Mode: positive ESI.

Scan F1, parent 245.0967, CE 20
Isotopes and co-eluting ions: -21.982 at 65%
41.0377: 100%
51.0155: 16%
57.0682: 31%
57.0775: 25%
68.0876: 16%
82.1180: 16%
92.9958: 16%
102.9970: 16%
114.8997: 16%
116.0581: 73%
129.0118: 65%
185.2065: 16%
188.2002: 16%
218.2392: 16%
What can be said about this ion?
Fragments with one fitting formula: 57.0682 C4H9+, 41.0377 C3H5+. tR 26.1 min.

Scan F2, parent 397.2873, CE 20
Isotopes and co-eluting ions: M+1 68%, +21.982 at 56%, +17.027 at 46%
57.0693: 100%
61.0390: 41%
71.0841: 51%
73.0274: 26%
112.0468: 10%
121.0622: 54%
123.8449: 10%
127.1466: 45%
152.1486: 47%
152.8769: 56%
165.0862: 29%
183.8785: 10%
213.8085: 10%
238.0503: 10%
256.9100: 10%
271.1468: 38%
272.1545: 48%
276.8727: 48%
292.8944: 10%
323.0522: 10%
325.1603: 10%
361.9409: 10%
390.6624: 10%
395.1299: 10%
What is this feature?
Fragments with one fitting formula: 127.1466 C9H19+, 73.0274 C3H5O2+, 71.0841 C5H11+, 57.0693 C4H9+. tR 26.1 min.

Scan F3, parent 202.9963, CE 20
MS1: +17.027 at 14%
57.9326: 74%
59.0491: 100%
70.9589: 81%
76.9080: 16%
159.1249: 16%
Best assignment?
Reads as inorganic or metal-containing ion. (p = 0.65). tR 26.1 min.

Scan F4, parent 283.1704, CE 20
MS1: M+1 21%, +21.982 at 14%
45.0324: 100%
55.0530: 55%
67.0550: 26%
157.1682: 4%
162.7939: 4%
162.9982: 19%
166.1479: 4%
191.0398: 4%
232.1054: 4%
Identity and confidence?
Tentative formulas, best first: C16H27O2S+, score 0.24; C19H23O2+, score 0.21; C12H27O7+, score 0.10. Fragments with one fitting formula: 67.0550 C5H7+, 55.0530 C4H7+, 45.0324 C2H5O+. tR 26.1 min.

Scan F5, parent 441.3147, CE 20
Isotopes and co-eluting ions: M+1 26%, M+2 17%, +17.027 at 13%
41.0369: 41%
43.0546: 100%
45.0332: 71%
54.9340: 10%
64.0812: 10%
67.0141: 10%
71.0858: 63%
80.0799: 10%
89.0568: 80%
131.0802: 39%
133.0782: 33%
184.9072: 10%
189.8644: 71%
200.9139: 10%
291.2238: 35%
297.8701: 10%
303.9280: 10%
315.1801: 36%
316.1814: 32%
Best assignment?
Fragments with one fitting formula: 71.0858 C5H11+, 45.0332 C2H5O+, 43.0546 C3H7+, 41.0369 C3H5+. tR 26.1 min.

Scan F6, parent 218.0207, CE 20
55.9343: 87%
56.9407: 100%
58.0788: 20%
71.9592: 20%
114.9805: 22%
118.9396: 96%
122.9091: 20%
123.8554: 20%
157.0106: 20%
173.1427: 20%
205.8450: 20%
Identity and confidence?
Reads as inorganic or metal-containing ion. (p = 0.65). tR 26.1 min.

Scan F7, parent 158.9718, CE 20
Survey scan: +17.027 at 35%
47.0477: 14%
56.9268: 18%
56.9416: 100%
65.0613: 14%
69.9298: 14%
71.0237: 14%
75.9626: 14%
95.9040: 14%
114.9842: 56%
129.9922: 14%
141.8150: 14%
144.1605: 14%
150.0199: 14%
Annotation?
Reads as inorganic or metal-containing ion. (p = 0.65). tR 26.1 min.

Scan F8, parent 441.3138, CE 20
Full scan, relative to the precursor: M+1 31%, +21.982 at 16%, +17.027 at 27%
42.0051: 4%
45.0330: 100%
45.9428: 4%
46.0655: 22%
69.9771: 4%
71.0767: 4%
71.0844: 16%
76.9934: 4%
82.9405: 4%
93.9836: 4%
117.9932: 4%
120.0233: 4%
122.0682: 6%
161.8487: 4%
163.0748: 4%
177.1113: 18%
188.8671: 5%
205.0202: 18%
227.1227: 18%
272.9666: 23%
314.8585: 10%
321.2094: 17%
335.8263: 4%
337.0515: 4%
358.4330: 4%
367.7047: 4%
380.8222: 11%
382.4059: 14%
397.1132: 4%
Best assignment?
Fragments with one fitting formula: 71.0844 C5H11+, 46.0655 C2H8N+, 45.0330 C2H5O+. tR 26.1 min.

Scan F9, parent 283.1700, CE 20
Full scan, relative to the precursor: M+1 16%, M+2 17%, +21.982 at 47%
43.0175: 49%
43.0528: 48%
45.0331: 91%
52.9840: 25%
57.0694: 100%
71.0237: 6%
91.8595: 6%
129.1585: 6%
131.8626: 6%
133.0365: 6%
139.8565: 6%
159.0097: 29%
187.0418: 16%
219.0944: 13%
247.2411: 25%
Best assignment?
Ion formula probably C12H27O7+. This spectrum alone may not be enough to confirm it. (p = 0.56). tR 26.1 min.
Peak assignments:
57.0694 C4H9+
45.0331 C2H5O+
43.0528 C3H7+
43.0175 C2H3O+
Structure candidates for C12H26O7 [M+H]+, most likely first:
Hexaethylene glycol, OCCOCCOCCOCCOCCOCCO 0.30
other 0.70

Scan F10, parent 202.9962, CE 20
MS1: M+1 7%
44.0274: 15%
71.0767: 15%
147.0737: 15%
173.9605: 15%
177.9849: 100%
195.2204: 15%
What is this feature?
Reads as inorganic or metal-containing ion. A better scan would help confirm this. (p = 0.77). tR 26.1 min.

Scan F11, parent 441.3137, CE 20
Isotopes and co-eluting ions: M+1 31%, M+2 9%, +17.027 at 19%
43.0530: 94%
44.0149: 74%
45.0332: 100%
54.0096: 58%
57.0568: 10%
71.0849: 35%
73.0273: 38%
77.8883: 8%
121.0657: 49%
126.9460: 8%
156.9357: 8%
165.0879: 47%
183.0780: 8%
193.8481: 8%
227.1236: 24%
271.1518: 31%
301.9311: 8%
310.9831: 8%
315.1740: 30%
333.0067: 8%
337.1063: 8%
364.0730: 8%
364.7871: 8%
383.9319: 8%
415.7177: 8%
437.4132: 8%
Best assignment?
Fragments with one fitting formula: 73.0273 C3H5O2+, 71.0849 C5H11+, 45.0332 C2H5O+, 43.0530 C3H7+. tR 26.1 min.

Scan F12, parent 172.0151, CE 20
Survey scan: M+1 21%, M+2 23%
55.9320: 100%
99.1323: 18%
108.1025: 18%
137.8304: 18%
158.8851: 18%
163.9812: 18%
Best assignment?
Reads as inorganic or metal-containing ion. (p = 0.65). tR 26.1 min.

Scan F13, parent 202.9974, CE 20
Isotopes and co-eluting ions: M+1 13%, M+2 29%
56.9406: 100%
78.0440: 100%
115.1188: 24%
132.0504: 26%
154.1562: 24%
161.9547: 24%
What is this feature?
Reads as inorganic or metal-containing ion. A better scan would help confirm this. (p = 0.78). tR 26.1 min.

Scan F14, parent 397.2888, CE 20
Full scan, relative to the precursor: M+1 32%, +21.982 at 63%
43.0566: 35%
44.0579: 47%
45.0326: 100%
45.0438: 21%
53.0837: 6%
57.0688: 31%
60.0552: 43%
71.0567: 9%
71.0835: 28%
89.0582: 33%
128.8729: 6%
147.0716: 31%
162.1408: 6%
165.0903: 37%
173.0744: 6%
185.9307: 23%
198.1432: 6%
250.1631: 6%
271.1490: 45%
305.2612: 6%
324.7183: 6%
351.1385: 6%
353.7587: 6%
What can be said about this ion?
Fragments with one fitting formula: 89.0582 C4H9O2+, 71.0835 C5H11+, 57.0688 C4H9+, 45.0326 C2H5O+. Commonly read as 89.0582 (polyethylene glycol unit), though other structures fit. tR 26.2 min.

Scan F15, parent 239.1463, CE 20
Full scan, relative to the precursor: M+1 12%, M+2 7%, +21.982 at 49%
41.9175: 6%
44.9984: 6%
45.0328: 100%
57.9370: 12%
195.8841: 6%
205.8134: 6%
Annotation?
Likely formula C10H22O6 ([M+H]+, ion C10H23O6+). A better scan would help confirm this. (p = 0.92). tR 26.2 min.
Peak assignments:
45.0328 C2H5O+
44.9984 CHO2+
Structure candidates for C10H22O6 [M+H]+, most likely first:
pentaethylene glycol, OCCOCCOCCOCCOCCO 0.27
other 0.73

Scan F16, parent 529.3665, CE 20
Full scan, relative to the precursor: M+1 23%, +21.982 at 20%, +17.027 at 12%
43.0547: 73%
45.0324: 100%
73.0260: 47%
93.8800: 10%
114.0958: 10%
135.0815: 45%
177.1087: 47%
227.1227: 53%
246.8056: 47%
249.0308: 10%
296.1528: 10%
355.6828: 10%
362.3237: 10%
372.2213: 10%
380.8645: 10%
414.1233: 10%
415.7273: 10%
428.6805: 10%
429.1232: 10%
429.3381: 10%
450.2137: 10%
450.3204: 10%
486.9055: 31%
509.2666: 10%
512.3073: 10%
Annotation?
Fragments with one fitting formula: 45.0324 C2H5O+, 43.0547 C3H7+. tR 26.2 min.

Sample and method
Organism: Homo sapiens
MS platform: Bruker TIMS tof MS
Extract: untreated raw urine
Material: urine
Run details: sample source: Urine; chromatography: Reversed phase; Bruker Intensity Solo 1.8 C18-2 (2.1 × 100 mm 1.8 μm 90 Å); factor: Metabolite peak Area
Title: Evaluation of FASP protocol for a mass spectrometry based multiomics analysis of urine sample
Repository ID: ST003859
